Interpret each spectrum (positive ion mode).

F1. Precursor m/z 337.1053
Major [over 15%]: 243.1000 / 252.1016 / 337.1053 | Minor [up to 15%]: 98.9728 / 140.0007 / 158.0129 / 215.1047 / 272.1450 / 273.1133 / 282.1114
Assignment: Tentative composition C20H17O5+. A better scan would help confirm this. RT 212 s.

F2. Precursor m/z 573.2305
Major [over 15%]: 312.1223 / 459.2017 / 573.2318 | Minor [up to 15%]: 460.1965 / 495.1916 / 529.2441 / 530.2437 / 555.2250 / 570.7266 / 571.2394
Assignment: Losses from the precursor: H2O to 555.2250, CO2 to 529.2441. Tentative formulas, best first: C28H38NaO11+ 0.09. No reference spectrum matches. RT 214 s.

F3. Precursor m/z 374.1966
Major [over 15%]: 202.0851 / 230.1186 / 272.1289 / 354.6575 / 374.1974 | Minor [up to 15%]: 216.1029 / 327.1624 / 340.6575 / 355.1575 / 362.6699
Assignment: Composition C21H28NO5+; not identified further. A better scan would help confirm this. RT 215 s.

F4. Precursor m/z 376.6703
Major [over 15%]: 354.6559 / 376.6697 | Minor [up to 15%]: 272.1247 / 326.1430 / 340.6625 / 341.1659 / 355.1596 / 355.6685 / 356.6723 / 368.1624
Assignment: Reads as inorganic or metal-containing ion. A better scan would help confirm this. RT 217 s.

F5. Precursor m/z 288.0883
Major [over 15%]: 228.0421 / 230.0443 [C12H8NO4+ loss of C3H6O] / 273.0645 / 274.0718 [C14H12NO5+ loss of CH2] / 288.0880 [C15H14NO5+ precursor] | Minor [up to 15%]: 161.0991 / 187.0778 / 204.1089 / 272.0497 / 276.0840
Assignment: C15H14NO5+; most likely C15H13NO5 as [M+H]+. No structure assigned. A better scan would help confirm this. RT 217 s.

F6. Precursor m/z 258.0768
Major [over 15%]: 243.0534 / 258.0771 [C14H12NO4+ precursor] | Minor [up to 15%]: 187.0633 / 205.0458 / 215.0575 / 217.0493 [C12H9O4+ loss of C2H3N] / 227.0689 / 229.0522 [C13H9O4+ loss of CH3N] / 230.0831 [C13H12NO3+ loss of CO] / 244.0577
Assignment: C14H12NO4+; most likely C14H11NO4 as [M+H]+. No structure assigned. RT 220 s.

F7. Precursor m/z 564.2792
Major [over 15%]: 221.1292 / 355.1943 / 405.2095 / 451.2128 [C27H31O6+] / 465.2258 [C28H33O6+ loss of CH9NO4] / 469.2210 [C27H33O7+ loss of C2H9NO3] / 470.2246 / 487.2336 [C27H35O8+ loss of C2H7NO2] / 547.2531 [C29H39O10+ loss of NH3] / 548.2542
Assignment: Tentative composition C29H42NO10+. RT 221 s.

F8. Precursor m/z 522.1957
Major [over 15%]: 256.1339 [C16H18NO2+] / 274.0723 [C14H12NO5+] / 275.0765 | Minor [up to 15%]: 226.0869 [C14H12NO2+] / 230.0480 / 231.0528 / 257.1402 / 259.0502 / 274.1446 [C16H20NO3+] / 522.2024 [C25H32NO11+ precursor]
Assignment: Tentative composition C25H32NO11+. A better scan would help confirm this. RT 222 s.

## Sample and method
Sample origin: Citrus sinensis
Acquired on: maXis 4G
Preparation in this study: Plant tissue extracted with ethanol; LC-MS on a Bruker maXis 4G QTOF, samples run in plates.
Sample: strain: Hamlin; hlb disease rating: 3; material: Roots; genotype: rootstock: Swingle
Data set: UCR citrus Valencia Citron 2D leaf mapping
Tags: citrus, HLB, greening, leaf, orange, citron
